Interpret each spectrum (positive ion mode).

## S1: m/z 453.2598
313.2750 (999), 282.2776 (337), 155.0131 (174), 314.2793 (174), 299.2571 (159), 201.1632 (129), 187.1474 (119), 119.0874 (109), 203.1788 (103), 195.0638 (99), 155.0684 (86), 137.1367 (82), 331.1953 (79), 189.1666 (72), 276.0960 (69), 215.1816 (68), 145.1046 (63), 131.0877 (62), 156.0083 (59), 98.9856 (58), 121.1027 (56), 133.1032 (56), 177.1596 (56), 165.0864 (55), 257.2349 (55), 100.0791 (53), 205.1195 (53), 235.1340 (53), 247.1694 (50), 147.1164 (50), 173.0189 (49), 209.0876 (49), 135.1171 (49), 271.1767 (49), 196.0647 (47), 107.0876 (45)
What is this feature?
Likely formula C21H41O8P ([M+H]+, ion C21H42O8P+). Class: Glycerophospholipids. A better scan would help confirm this. Observed at 419 s.

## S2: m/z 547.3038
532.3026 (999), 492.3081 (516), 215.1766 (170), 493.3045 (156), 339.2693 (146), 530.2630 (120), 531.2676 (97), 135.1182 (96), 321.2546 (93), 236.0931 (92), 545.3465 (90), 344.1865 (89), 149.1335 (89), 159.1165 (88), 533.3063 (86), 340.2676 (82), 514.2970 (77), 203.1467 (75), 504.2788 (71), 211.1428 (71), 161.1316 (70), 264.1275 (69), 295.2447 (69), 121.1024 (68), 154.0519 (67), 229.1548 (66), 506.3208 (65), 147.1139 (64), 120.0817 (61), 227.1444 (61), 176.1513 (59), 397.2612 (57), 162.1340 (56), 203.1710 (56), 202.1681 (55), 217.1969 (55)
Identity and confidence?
Small ions: 161.1316 C12H17+, 159.1165 C12H15+. Observed at 432 s.

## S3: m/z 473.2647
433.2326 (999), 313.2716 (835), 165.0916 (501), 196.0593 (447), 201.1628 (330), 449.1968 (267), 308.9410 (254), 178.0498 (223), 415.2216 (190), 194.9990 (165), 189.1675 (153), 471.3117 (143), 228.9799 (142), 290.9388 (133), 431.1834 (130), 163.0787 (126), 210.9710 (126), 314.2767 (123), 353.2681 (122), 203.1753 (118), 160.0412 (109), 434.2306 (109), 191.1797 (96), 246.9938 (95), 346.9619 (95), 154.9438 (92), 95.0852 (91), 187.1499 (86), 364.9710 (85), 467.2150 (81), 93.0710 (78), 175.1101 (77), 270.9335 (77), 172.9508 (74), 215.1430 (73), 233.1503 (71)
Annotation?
Small ions: 165.0916 C10H13O2+, 95.0852 C7H11+. Observed at 426 s.

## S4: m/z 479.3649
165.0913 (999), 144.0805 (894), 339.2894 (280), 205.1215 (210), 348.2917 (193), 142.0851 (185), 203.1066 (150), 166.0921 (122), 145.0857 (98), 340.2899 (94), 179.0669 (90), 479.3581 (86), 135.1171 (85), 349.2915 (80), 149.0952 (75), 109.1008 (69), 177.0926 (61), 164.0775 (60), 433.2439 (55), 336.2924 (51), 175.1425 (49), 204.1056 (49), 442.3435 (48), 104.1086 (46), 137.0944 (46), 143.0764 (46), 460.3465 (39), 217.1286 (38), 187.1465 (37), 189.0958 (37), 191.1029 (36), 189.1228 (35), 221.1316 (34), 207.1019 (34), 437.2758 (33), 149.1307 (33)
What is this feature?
Small ions: 144.0805 C10H10N+, 135.1171 C10H15+, 109.1008 C8H13+. Observed at 430 s.

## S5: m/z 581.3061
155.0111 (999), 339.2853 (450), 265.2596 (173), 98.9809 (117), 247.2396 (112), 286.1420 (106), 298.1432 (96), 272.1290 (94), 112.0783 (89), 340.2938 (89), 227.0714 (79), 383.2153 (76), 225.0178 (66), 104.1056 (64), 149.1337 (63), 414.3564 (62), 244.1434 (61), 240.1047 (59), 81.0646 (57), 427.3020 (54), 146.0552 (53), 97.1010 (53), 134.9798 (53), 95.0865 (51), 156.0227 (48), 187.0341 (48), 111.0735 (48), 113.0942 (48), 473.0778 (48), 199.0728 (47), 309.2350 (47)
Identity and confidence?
A weak lead: LPI 18:1, C27H51O12P, [M+H-H2O]+. A better scan would help confirm this. Observed at 436 s.

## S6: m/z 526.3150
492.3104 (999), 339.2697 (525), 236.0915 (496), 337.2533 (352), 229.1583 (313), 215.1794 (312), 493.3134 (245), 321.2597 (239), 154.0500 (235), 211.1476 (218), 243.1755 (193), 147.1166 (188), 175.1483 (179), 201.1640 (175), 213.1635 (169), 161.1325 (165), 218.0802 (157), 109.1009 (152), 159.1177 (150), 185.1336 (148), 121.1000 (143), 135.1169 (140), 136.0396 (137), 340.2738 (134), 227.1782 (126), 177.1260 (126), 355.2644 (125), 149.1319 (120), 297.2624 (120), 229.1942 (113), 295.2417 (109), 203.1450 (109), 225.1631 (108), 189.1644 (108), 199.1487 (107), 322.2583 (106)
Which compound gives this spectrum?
Small ions: 161.1325 C12H17+, 154.0500 C7H8NO3+, 147.1166 C11H15+. Observed at 435 s.

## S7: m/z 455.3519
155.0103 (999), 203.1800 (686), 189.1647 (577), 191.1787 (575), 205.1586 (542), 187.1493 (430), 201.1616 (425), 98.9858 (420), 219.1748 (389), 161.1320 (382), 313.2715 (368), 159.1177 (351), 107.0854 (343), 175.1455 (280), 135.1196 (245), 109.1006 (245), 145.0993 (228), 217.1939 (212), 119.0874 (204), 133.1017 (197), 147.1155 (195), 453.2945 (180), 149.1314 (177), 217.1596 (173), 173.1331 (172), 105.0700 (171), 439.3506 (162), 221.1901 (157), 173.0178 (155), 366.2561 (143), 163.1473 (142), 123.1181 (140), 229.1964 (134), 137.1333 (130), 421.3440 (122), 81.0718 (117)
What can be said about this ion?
Composition C30H47O3+; not identified further. A better scan would help confirm this. Observed at 437 s.

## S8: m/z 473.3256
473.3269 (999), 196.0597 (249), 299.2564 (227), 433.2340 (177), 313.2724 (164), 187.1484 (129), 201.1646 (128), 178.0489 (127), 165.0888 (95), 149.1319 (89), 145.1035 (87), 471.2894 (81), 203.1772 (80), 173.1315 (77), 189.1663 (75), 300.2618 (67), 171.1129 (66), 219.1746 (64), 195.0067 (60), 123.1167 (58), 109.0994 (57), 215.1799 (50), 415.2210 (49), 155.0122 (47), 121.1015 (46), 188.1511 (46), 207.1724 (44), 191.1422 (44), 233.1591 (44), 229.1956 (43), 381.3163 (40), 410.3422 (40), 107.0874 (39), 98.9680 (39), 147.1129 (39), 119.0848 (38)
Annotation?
Small ions: 173.1315 C13H17+, 149.1319 C11H17+, 123.1167 C9H15+. Observed at 422 s.

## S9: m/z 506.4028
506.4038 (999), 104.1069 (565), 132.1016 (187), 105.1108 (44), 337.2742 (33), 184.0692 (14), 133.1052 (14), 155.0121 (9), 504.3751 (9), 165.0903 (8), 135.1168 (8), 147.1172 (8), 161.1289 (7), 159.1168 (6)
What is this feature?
Small ions: 104.1069 C5H14NO+. Commonly read as 104.1069 (choline), though other structures fit. Candidate ion formulas, none certain: C27H56NO7+, score 0.75. Observed at 435 s.

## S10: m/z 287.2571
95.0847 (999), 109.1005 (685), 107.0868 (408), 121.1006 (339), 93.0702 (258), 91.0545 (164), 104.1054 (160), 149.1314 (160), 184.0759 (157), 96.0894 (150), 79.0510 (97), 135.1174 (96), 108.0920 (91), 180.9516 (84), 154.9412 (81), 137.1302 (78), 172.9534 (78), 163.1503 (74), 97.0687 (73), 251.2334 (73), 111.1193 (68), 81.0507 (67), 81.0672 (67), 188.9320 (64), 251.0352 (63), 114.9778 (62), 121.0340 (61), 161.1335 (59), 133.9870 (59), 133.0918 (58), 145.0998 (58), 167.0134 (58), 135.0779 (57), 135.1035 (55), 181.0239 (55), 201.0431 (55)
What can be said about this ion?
No confident match or formula. Observed at 441 s.

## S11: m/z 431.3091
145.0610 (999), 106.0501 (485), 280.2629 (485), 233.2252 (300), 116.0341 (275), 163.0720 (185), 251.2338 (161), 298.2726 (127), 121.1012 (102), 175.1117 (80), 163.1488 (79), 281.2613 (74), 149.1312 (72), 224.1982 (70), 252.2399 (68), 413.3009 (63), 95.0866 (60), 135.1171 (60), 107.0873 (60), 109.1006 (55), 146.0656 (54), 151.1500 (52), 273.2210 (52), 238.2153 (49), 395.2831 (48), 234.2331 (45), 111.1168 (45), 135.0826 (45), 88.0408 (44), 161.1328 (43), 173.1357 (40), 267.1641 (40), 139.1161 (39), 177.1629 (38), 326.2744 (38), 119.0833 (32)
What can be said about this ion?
Main product ions: 145.0610 C5H9N2O3+, 106.0501 C3H8NO3+. [M+H]+ of C22H42N2O6; a weak lead is N-3-hydroxy-13-methyl-hexadecanoyl glycyl-serine, CC(C)CCCCCCCCCCCC(O)CC(=O)NCC(=O)NC(CO)C(=O)O or something close to it. Class: Carboxylic acids and derivatives. Observed at 442 s.
Possible structures for C22H42N2O6 [M+H]+ (probability): N-3-hydroxy-13-methyl-hexadecanoyl glycyl-serine, CC(C)CCCCCCCCCCCC(O)CC(=O)NCC(=O)NC(CO)C(=O)O 0.63; CCCCCCCCCCCCCCC(O)CC(=O)NCC(=O)NC(CO)C(=O)O (in silico) 0.04; not listed 0.33

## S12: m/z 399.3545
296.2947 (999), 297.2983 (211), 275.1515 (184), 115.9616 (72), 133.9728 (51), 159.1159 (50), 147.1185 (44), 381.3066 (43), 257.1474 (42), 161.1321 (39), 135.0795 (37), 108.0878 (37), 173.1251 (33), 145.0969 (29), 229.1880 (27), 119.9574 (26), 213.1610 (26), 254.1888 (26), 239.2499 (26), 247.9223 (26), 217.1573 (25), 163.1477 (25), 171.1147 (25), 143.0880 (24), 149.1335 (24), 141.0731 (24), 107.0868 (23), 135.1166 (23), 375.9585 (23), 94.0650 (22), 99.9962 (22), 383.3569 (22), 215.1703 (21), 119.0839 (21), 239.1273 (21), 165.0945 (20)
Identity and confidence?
[M+H]+ of C23H46N2O3; probably pendecamaine, CCCCCCCCCCCCCCCC(=O)NCCC[N+](C)(C)CC(=O)[O-] or a near isomer. A better scan would help confirm this. Observed at 434 s.
Possible structures for C23H46N2O3 [M+H]+ (probability): pendecamaine, CCCCCCCCCCCCCCCC(=O)NCCC[N+](C)(C)CC(=O)[O-] 0.76; not listed 0.24

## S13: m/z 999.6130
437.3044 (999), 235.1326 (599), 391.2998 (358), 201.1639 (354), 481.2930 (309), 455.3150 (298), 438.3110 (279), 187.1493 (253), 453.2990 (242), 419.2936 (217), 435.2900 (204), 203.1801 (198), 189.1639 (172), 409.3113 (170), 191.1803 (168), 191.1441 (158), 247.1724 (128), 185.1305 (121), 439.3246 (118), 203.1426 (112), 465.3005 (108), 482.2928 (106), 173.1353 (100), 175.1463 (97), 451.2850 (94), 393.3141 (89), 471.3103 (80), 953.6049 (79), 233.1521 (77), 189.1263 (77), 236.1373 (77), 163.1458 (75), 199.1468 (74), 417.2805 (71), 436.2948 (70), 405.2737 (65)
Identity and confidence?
Unknown. Observed at 444 s.

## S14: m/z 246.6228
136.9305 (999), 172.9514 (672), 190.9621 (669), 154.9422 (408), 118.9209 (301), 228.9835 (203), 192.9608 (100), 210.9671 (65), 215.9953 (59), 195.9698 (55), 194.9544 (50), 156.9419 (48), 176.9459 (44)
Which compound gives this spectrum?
Likely inorganic or metal-containing ion. Observed at 425 s.

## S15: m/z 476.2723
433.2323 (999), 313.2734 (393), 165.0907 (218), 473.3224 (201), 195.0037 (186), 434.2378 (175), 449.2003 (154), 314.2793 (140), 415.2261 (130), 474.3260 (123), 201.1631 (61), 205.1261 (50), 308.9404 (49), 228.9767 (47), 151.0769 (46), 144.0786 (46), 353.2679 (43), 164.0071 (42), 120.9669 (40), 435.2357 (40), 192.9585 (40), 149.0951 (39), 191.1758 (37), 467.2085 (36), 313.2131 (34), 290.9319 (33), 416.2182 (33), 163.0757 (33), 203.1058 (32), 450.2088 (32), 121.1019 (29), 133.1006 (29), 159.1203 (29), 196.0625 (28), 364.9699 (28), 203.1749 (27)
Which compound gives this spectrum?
Fragments: 433.2323 C19H39NaO7P+, 313.2734 C19H37O3+, 165.0907 C10H13O2+. A weak lead: LPE 16:0, C21H44NO7P, [M+Na]+. Observed at 423 s.

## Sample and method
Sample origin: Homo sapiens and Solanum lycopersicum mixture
Mass spectrometer: maXis
Study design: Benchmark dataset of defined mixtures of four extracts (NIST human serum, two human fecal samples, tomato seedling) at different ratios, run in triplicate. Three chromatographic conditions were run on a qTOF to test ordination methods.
Serum percent: 0
Extract: 70/30 methanol/water, SPE Oasis HLB
Material: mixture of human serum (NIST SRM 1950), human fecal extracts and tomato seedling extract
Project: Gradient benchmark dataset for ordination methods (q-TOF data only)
